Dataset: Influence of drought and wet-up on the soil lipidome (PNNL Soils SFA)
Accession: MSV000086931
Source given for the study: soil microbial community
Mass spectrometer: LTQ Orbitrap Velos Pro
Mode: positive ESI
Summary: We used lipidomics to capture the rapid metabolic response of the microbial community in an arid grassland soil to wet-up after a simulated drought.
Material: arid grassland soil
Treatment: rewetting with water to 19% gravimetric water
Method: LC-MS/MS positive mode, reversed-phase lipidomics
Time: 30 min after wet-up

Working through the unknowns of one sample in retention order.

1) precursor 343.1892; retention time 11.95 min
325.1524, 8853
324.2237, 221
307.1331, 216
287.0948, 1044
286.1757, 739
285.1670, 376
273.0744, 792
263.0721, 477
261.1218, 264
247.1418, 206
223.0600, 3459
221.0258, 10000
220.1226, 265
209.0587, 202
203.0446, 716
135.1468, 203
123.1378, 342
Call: Ion formula C21H27O4+; adduct and structure open. This scan alone may not settle the call. Some main peaks are unassigned, so the spectrum may be mixed.

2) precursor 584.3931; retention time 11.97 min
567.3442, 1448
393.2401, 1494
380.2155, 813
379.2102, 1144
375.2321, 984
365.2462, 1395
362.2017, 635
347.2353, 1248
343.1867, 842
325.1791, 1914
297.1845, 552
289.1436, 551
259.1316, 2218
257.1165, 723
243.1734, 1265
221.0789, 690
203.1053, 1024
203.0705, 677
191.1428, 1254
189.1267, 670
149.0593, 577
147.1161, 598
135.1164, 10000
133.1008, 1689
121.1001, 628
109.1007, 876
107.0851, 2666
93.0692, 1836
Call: Formula candidates: C35H54NO6+ (80% of fragment height). Assuming C35H54NO6+: main product ions: 393.2401 C26H33O3+, 379.2102 C21H31O6+, 365.2462 C25H33O2+, 347.2353 C25H31O+, 325.1791 C21H25O3+, 297.1845 C20H25O2+, 259.1316 C16H19O3+, 257.1165 C16H17O3+, 243.1734 C17H23O+, 203.1053 C13H15O2+, 203.0705 C12H11O3+, 191.1428 C13H19O+, 189.1267 C13H17O+, 149.0593 C9H9O2+, 147.1161 C11H15+, 135.1164 C10H15+, 133.1008 C10H13+, 121.1001 C9H13+, 109.1007 C8H13+, 107.0851 C8H11+, 93.0692 C7H9+.

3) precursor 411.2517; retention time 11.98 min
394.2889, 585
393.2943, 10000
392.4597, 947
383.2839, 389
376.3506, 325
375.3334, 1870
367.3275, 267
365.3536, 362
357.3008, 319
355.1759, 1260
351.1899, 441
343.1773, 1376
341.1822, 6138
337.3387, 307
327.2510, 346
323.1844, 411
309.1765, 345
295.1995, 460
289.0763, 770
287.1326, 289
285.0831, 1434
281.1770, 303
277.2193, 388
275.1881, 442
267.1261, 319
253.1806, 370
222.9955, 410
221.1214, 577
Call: Ion formula C26H35O4+; adduct and structure open. This scan alone may not settle the call. Some main peaks are unassigned, so the spectrum may be mixed.

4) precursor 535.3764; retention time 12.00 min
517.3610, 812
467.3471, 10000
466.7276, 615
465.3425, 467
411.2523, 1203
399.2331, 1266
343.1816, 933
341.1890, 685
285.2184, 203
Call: Ion formula probably C35H51O4+. This scan alone may not settle the call. Some main peaks are unassigned, so the spectrum may be mixed.

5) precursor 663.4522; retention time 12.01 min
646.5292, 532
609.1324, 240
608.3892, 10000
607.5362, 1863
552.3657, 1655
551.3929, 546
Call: Ion formula C42H64O4P+; adduct and structure open. This scan alone may not settle the call. Some main peaks are unassigned, so the spectrum may be mixed.

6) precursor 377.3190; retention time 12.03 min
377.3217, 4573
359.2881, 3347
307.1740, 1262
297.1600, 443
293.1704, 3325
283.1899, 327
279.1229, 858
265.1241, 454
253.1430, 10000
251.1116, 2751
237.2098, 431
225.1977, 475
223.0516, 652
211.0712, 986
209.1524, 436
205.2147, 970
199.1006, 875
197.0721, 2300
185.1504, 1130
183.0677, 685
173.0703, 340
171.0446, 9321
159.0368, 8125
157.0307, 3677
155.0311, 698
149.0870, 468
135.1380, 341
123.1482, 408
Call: Ion formula probably C28H41+. This scan alone may not settle the call. Some main peaks are unassigned, so the spectrum may be mixed.

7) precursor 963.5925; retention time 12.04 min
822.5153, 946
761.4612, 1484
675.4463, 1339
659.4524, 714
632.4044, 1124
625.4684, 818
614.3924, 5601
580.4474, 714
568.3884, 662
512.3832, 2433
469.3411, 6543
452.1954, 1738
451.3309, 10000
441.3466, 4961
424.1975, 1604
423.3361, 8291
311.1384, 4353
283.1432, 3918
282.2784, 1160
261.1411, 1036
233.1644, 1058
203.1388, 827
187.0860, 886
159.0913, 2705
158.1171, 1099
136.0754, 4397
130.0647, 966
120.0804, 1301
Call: Fragments with one fitting formula: 159.0913 C10H11N2+, 158.1171 C8H16NO2+, 136.0754 C8H10NO+, 130.0647 C9H8N+, 120.0804 C8H10N+. Possible markers: 159.0913 (tryptophan immonium), 136.0754 (tyrosine immonium).

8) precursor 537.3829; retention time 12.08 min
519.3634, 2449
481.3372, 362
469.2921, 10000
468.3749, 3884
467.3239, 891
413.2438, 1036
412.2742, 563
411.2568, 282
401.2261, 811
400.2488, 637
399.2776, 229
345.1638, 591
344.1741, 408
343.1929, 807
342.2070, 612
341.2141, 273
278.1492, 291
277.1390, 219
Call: Ion formula probably C35H51O4+. The selected precursor is its M+2 isotope peak.
